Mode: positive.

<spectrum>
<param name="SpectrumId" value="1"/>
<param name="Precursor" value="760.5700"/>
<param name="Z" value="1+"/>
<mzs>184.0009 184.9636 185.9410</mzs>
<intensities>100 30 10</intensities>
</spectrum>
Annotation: Tentative composition C45H78NO8+. tR 19.2 min.
Peak formulas, by exact mass: m/z 184.0009 C7H4O6+•

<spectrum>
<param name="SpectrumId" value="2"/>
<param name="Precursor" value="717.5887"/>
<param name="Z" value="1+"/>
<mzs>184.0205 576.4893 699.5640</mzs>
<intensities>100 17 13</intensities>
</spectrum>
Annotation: Tentative composition C40H82N2O6P+. A better scan would help confirm this. Much of the strong signal is not assigned to this ion. tR 19.3 min.

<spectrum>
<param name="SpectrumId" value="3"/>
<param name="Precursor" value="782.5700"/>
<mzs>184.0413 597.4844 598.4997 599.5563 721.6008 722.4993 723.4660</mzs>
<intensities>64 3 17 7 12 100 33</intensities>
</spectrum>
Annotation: Tentative composition C44H81NO8P+. A better scan would help confirm this. Much of the strong signal is not assigned to this ion. tR 19.3 min.

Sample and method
Organism or sample type: Homo sapiens
Acquired on: LTQ Velos ETD
This injection: material: blood plasma; method: LC-MS/MS lipidomics, positive mode; clinical group: undiagnosed disease network participant (proband or relative)
Data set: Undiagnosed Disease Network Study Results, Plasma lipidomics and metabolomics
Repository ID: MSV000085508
